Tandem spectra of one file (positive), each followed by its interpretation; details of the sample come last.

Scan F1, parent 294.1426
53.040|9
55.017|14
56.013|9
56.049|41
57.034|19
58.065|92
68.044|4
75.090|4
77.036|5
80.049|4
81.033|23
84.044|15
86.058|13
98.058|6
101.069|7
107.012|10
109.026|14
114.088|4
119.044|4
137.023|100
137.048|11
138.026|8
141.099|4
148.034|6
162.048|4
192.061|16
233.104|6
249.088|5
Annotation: Best ion formula, uncertain: C14H20N3O4+. RT = 103 s.
Peak assignments: m/z 55.017 C3H3O+; m/z 56.013 C2H2NO+; m/z 56.049 C3H6N+; m/z 57.034 C3H5O+; m/z 58.065 C3H8N+; m/z 75.090 C3H11N2+; m/z 81.033 C5H5O+; m/z 84.044 C4H6NO+; m/z 101.069 C4H9N2O+; m/z 119.044 C3H7N2O3+; m/z 137.023 C7H5O3+; m/z 148.034 C3H6N3O4+; m/z 249.088 C12H13N2O4+ (loss of C2H7N)
Structure candidates for C14H19N3O4 [M+H]+, most likely first: CC1OC(c2cccc(O)c2O)=NC1C(=O)NCCCN (in silico), p=0.12; not listed, p=0.88

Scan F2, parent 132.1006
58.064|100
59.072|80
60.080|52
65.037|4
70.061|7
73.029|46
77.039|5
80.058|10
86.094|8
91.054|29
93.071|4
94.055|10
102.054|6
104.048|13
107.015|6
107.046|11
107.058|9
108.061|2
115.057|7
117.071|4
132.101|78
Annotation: Ion formula C6H14NO2+; adduct and structure open. A better scan would help confirm this. RT = 97 s.
Peak assignments: m/z 58.064 C3H8N+ (loss of C3H6O2); m/z 60.080 C3H10N+ (loss of C3H4O2); m/z 73.029 C3H5O2+ (loss of C3H9N); m/z 102.054 C4H8NO2+ (loss of C2H6); m/z 132.101 C6H14NO2+ (precursor)
Structure candidates, most likely first: (2-hydroxy-3-oxopropyl)-trimethylazanium, C[N+](C)(C)CC(O)C=O as [M]+, p=0.16; Beta-alanine betaine, C[N+](C)(C)CCC(=O)[O-] as [M+H]+, p=0.07; not listed, p=0.77

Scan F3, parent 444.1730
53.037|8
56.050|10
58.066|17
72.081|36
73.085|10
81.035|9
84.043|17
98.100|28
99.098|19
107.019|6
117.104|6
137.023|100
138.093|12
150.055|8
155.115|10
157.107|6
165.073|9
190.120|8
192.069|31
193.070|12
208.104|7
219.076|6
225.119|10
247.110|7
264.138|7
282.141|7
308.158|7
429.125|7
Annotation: C22H26N3O7+; most likely C22H25N3O7 as [M+H]+. No structure assigned. RT = 104 s.
Peak assignments: m/z 53.037 C4H5+; m/z 56.050 C3H6N+; m/z 58.066 C3H8N+; m/z 72.081 C4H10N+; m/z 84.043 C4H6NO+; m/z 137.023 C7H5O3+; m/z 150.055 C8H8NO2+; m/z 219.076 C11H11N2O3+; m/z 247.110 C18H15O+; m/z 264.138 C18H18NO+; m/z 308.158 C15H22N3O4+
Structure candidates for C22H25N3O7 [M+H]+, most likely first: Photobactin, CC1OC(c2cccc(O)c2O)=NC1C(=O)NCCCCNC(=O)c1cccc(O)c1O, p=0.38; not listed, p=0.62

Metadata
Source: Antarctic bacteria
MS platform: Agilent QTOF
Medium: R2YE
Treatment: sodium nitroprusside (SNP)
Title: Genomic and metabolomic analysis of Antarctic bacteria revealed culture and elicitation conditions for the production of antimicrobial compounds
Tags: Metabolome, Antarctic, Bacteria
